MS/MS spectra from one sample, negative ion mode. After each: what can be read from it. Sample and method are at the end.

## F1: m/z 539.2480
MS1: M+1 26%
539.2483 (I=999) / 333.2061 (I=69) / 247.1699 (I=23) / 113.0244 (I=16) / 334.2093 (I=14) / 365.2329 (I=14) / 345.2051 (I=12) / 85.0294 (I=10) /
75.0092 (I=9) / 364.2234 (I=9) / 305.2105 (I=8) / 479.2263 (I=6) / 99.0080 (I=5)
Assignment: Ion formula probably C27H39O11-. Another ion of the same compound would help confirm this. Confidence 0.67. tR 383 s. Energy setting: 15.
Fragment ions: 539.2483 C27H39O11- (precursor) | 479.2263 C25H35O9- (C2H4O2 lost) | 365.2329 C21H33O5- | 345.2051 C21H29O4- | 333.2061 C20H29O4- | 305.2105 C19H29O3- | 247.1699 C16H23O2- | 113.0244 C5H5O3- | 99.0080 C4H3O3- | 85.0294 C4H5O2- | 75.0092 C2H3O3-

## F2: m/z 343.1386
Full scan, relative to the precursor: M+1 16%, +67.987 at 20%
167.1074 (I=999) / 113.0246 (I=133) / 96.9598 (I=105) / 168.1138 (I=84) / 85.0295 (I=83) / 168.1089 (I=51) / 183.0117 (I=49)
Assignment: Likely formula C16H24O8 ([M-H]-, ion C16H23O8-). A better scan would help confirm this. Confidence 0.93. tR 392 s. Energy setting: 15.
Fragment ions: 167.1074 C10H15O2- | 113.0246 C5H5O3- | 85.0295 C4H5O2-

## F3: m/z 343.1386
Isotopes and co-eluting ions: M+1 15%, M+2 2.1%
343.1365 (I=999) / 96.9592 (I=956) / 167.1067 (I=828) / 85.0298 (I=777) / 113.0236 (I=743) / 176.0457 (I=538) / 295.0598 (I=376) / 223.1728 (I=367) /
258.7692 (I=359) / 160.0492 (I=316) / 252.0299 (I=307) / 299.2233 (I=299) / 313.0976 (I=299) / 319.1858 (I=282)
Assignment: Mass differences fit C6H8O6 to 167.1067. Formula: undetermined. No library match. tR 402 s. Energy setting: 15.

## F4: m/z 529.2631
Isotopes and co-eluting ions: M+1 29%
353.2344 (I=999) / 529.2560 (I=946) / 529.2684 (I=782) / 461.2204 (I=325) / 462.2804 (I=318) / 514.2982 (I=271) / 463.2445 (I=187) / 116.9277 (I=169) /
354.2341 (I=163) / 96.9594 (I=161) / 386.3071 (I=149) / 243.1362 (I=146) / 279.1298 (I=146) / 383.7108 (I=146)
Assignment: Mass differences fit C6H8O6 to 353.2344. Formula: undetermined. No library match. tR 406 s. Energy setting: 15.

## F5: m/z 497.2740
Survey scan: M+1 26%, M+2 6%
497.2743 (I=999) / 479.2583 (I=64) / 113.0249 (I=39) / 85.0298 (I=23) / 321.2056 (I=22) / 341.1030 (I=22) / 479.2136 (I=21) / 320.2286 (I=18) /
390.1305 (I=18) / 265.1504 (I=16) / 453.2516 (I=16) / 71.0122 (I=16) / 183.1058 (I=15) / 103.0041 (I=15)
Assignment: Ion formula probably C26H41O9-. Another ion of the same compound would help confirm this. tR 422 s. Energy setting: 15.

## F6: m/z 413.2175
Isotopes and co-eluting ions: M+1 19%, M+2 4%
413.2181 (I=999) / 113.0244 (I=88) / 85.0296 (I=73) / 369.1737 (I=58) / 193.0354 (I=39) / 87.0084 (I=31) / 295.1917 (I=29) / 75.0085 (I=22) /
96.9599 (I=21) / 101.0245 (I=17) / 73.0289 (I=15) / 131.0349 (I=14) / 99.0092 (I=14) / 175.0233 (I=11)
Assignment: Likely formula C21H34O8 ([M-H]-, ion C21H33O8-). Confidence 0.81. tR 429 s. Energy setting: 15.
Structure candidates for C21H34O8 [M-H]-, most likely first: CC(C)=CCCC(C)=CCCC(C)=CC(O)OC1OC(C(=O)O)C(O)C(O)C1O: 0.10 | none of these: 0.90
Fragment ions: 413.2181 C21H33O8- (precursor) | 295.1917 C17H27O4- | 193.0354 C6H9O7- | 131.0349 C5H7O4- | 113.0244 C5H5O3- | 101.0245 C4H5O3- | 99.0092 C4H3O3- | 87.0084 C3H3O3- | 85.0296 C4H5O2- | 75.0085 C2H3O3- | 73.0289 C3H5O2-

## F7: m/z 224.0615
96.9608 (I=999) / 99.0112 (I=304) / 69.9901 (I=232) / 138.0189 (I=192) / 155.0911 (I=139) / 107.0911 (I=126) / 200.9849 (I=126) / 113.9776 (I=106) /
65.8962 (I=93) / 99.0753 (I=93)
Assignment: Likely formula C7H15NO5S ([M-H]-, ion C7H14NO5S-). A better scan would help confirm this. Confidence 0.75. tR 434 s. Energy setting: 15.
Fragment ions: 138.0189 C6H4NO3- (CH10O2S lost) | 96.9608 HO4S-

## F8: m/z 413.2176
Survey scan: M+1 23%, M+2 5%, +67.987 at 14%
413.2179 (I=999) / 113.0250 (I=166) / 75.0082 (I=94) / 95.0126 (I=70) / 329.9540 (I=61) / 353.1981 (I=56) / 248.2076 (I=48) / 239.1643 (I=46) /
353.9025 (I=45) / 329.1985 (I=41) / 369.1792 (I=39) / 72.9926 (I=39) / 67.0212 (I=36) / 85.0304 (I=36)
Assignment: Ion formula probably C21H33O8-. Confidence 0.81. tR 439 s. Energy setting: 15.
Fragment ions: 413.2179 C21H33O8- (precursor) | 353.1981 C19H29O6- (C2H4O2 lost) | 329.1985 C17H29O6- (C4H4O2 lost) | 239.1643 C14H23O3- | 113.0250 C5H5O3- | 95.0126 C5H3O2- | 85.0304 C4H5O2- | 75.0082 C2H3O3- | 72.9926 C2HO3-

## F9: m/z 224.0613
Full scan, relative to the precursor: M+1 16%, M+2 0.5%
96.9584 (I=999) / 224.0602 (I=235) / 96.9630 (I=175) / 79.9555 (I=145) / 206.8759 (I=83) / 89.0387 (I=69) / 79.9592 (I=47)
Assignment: Ion formula probably C7H14NO5S-. A better scan would help confirm this. Some main peaks are unassigned, so the spectrum may be mixed. tR 443 s. Energy setting: 15.

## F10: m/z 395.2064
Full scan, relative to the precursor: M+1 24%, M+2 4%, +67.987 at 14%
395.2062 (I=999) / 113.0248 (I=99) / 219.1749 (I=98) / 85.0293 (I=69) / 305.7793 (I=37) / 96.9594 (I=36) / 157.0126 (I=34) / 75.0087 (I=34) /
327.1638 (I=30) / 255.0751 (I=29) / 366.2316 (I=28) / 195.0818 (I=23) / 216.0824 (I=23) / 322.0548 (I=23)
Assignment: Ion formula probably C21H31O7-. Confidence 0.80. tR 444 s. Energy setting: 15.
Fragment ions: 395.2062 C21H31O7- (precursor) | 219.1749 C15H23O- | 195.0818 C14H11O- | 113.0248 C5H5O3- | 85.0293 C4H5O2- | 75.0087 C2H3O3-

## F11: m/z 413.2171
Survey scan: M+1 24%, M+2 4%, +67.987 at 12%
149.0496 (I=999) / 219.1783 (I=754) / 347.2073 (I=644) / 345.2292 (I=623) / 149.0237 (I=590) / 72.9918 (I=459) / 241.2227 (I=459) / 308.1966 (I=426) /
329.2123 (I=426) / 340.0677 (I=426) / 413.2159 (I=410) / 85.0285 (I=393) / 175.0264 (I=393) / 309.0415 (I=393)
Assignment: The ion is C21H33O8-. Another ion of the same compound would help confirm this. tR 454 s. Energy setting: 15.

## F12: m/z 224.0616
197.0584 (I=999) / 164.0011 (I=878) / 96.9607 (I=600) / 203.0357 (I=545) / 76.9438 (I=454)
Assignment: Ion formula probably C7H14NO5S-. A better scan would help confirm this. Some main peaks are unassigned, so the spectrum may be mixed. tR 459 s. Energy setting: 15.

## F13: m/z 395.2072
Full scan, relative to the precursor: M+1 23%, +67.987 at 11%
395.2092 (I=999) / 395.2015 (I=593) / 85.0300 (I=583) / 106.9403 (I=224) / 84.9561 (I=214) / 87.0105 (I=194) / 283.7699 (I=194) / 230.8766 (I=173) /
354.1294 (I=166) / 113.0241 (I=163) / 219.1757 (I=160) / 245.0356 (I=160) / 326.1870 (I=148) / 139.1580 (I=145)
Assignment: Ion formula probably C21H31O7-. tR 460 s. Energy setting: 15.

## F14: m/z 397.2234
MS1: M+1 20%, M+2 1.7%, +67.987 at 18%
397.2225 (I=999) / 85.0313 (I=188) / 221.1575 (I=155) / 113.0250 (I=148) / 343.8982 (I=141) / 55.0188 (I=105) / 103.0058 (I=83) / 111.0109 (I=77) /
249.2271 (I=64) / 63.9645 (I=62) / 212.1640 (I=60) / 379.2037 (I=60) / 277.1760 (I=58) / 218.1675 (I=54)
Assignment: Ion formula probably C21H33O7-. tR 461 s. Energy setting: 15.

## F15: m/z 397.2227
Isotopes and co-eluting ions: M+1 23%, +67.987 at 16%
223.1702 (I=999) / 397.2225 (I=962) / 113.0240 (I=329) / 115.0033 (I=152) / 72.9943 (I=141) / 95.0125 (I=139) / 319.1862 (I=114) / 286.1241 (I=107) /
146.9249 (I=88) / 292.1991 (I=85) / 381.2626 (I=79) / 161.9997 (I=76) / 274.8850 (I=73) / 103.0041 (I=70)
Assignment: Ion formula probably C21H33O7-. Confidence 0.67. tR 470 s. Energy setting: 15.
Structure candidates for C21H34O7 [M-H]-, most likely first: CC(C)=CCCC(C)=CCCC(C)=CCOC1OC(C(=O)O)C(O)C(O)C1O: 0.07 | CC1=CC2C(C(C)C)CCC(C)(OC3OC(C(=O)O)C(O)C(O)C3O)C2CC1: 0.03 | none of these: 0.90
Fragment ions: 397.2225 C21H33O7- (precursor) | 223.1702 C14H23O2- | 115.0033 C4H3O4- | 113.0240 C5H5O3- | 103.0041 C3H3O4- | 72.9943 C2HO3-

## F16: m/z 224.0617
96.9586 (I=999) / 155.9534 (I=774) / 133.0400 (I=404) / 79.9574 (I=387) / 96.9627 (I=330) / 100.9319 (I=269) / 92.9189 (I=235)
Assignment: Ion formula probably C7H14NO5S-. A better scan would help confirm this. tR 478 s. Energy setting: 15.

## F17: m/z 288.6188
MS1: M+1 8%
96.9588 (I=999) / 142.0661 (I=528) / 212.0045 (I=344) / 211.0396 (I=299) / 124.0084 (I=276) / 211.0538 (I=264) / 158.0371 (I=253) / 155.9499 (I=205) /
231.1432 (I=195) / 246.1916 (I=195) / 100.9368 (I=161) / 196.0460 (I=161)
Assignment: Reads as multiply charged ion. Another ion of the same compound would help confirm this. Confidence 0.90. tR 481 s. Energy setting: 15.

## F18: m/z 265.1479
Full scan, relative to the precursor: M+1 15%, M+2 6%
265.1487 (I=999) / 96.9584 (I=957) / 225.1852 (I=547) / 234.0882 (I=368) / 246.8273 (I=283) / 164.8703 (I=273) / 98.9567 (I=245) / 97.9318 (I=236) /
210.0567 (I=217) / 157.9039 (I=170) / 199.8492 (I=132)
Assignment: Ion formula probably C12H25O4S-. A better scan would help confirm this. Some main peaks are unassigned, so the spectrum may be mixed. tR 482 s. Energy setting: 15.

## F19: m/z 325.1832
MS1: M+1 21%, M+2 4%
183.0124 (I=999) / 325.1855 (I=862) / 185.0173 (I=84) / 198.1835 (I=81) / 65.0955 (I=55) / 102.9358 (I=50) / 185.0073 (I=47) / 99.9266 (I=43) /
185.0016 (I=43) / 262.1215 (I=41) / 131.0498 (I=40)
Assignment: Likely formula C18H30O3S ([M-H]-, ion C18H29O3S-). A better scan would help confirm this. Confidence 0.93. tR 483 s. Energy setting: 15.
Structure candidates for C18H30O3S [M-H]-, most likely first: 4-dodecan-3-ylbenzenesulfonic acid, CCCCCCCCCC(CC)c1ccc(S(=O)(=O)O)cc1: 0.16 | 4-dodecan-6-ylbenzenesulfonic acid, CCCCCCC(CCCCC)c1ccc(S(=O)(=O)O)cc1: 0.11 | 4-dodecan-2-ylbenzenesulfonic acid, CCCCCCCCCCC(C)c1ccc(S(=O)(=O)O)cc1: 0.06 | Dodecylbenzenesulfonic acid, CCCCCCCCCCCCc1ccc(S(=O)(=O)O)cc1: 0.05 | none of these: 0.62
Fragment ions: 325.1855 C18H29O3S- (precursor) | 183.0124 C8H7O3S- | 131.0498 C9H7O-

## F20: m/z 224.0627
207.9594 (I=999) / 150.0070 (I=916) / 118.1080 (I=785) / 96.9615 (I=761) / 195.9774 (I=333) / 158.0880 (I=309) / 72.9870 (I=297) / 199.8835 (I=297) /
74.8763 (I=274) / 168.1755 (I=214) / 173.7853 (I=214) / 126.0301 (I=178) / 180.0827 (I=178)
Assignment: Reads as inorganic or metal-containing ion. A better scan would help confirm this. Confidence 0.76. tR 485 s. Energy setting: 15.

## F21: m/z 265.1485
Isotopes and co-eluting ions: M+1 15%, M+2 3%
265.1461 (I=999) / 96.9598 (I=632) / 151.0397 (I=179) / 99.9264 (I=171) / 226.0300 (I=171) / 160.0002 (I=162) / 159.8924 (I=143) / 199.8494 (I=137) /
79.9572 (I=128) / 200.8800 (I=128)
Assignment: Ion formula probably C12H25O4S-. tR 489 s. Energy setting: 15.

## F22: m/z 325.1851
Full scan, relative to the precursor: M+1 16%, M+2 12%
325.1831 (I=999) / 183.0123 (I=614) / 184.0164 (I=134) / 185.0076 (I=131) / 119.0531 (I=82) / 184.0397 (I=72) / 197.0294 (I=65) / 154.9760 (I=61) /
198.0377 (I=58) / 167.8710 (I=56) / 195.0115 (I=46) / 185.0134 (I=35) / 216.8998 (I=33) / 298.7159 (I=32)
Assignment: Tentatively 4-dodecan-6-ylbenzenesulfonic acid, CCCCCCC(CCCCC)c1ccc(S(=O)(=O)O)cc1 or a related isomer (C18H30O3S, [M-H]-). A better scan would help confirm this. Confidence 0.51. tR 490 s. Energy setting: 15.
Structure candidates for C18H30O3S [M-H]-, most likely first: 4-dodecan-3-ylbenzenesulfonic acid, CCCCCCCCCC(CC)c1ccc(S(=O)(=O)O)cc1: 0.30 | 4-dodecan-2-ylbenzenesulfonic acid, CCCCCCCCCCC(C)c1ccc(S(=O)(=O)O)cc1: 0.08 | 4-dodecan-6-ylbenzenesulfonic acid, CCCCCCC(CCCCC)c1ccc(S(=O)(=O)O)cc1: 0.03 | 4-(4,6,8-trimethylnonan-3-yl)benzenesulfonic acid, CCC(c1ccc(S(=O)(=O)O)cc1)C(C)CC(C)CC(C)C: 0.03 | none of these: 0.56
Fragment ions: 325.1831 C18H29O3S- (precursor) | 197.0294 C9H9O3S- | 183.0123 C8H7O3S- | 119.0531 C5H11OS-

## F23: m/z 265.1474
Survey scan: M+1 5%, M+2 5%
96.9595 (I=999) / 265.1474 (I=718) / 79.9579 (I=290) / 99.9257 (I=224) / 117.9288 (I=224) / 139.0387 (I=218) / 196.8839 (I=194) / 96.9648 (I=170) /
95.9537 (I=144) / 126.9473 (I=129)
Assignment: Likely formula C12H26O4S ([M-H]-, ion C12H25O4S-). A better scan would help confirm this. Confidence 0.77. tR 498 s. Energy setting: 15.
Structure candidates for C12H26O4S [M-H]-, most likely first: Dodecyl sulfate, CCCCCCCCCCCCOS(=O)(=O)O: 0.21 | dodecan-4-yl hydrogen sulfate, CCCCCCCCC(CCC)OS(=O)(=O)O: 0.03 | dodecan-5-yl hydrogen sulfate, CCCCCCCC(CCCC)OS(=O)(=O)O: 0.03 | none of these: 0.73
Fragment ions: 265.1474 C12H25O4S- (precursor) | 96.9595 HO4S-

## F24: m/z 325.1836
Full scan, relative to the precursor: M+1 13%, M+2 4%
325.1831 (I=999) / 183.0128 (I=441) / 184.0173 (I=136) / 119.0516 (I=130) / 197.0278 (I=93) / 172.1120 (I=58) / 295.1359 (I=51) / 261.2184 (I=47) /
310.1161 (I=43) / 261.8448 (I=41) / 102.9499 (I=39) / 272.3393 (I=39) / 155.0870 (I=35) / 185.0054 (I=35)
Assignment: Likely formula C18H30O3S ([M-H]-, ion C18H29O3S-). A better scan would help confirm this. Confidence 0.81. tR 506 s. Energy setting: 15.
Fragment ions: 325.1831 C18H29O3S- (precursor) | 295.1359 C16H23O3S- (C2H6 lost) | 197.0278 C9H9O3S- | 183.0128 C8H7O3S- | 155.0870 C12H11- | 119.0516 C8H7O-

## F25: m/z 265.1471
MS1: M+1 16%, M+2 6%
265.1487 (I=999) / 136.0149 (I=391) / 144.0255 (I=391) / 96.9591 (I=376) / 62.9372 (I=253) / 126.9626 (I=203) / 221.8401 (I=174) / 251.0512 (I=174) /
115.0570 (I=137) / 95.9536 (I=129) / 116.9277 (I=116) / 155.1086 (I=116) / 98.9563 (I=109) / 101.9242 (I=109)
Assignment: Ion formula probably C12H25O4S-. A better scan would help confirm this. tR 514 s. Energy setting: 15.

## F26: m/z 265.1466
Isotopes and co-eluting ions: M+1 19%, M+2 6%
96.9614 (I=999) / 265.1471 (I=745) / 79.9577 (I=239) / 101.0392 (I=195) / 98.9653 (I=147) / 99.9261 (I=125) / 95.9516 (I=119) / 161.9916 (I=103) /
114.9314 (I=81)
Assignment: [M-H]- of C12H26O4S; probably Dodecyl sulfate, CCCCCCCCCCCCOS(=O)(=O)O or a near isomer. Likely class: Organic sulfuric acids and derivatives. Confidence 0.78. tR 522 s. Energy setting: 15.
Structure candidates for C12H26O4S [M-H]-, most likely first: Dodecyl sulfate, CCCCCCCCCCCCOS(=O)(=O)O: 0.44 | none of these: 0.56
Fragment ions: 265.1471 C12H25O4S- (precursor) | 101.0392 C8H5- | 96.9614 HO4S-

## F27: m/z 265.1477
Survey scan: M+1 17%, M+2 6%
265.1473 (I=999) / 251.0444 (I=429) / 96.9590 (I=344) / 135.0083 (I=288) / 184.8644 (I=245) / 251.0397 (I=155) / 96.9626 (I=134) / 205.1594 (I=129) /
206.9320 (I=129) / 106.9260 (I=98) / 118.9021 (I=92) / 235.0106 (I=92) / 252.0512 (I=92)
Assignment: Ion formula probably C12H25O4S-. A better scan would help confirm this. tR 529 s. Energy setting: 15.

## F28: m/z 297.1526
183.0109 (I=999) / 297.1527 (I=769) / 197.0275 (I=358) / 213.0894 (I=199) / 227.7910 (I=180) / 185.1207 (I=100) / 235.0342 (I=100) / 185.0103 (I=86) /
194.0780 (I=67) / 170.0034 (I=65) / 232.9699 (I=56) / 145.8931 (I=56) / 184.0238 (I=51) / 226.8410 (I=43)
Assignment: Likely formula C16H26O3S ([M-H]-, ion C16H25O3S-). Likely class: Benzene and substituted derivatives. Confidence 0.70. The spectrum may be mixed. tR 532 s. Energy setting: 15.
Structure candidates for C16H26O3S [M-H]-, most likely first: 4-decylbenzenesulfonic acid, CCCCCCCCCCc1ccc(S(=O)(=O)O)cc1: 0.38 | none of these: 0.62
Fragment ions: 297.1527 C16H25O3S- (precursor) | 197.0275 C9H9O3S- | 183.0109 C8H7O3S-

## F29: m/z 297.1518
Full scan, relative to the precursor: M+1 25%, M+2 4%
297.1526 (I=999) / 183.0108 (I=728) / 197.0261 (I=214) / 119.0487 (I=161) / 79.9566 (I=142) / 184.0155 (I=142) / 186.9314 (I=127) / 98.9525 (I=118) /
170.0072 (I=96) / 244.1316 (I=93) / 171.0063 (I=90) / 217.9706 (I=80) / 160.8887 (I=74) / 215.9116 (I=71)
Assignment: Likely formula C16H26O3S ([M-H]-, ion C16H25O3S-). tR 537 s. Energy setting: 15.

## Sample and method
Mass spectrometer: Waters SYNAPT G2-S
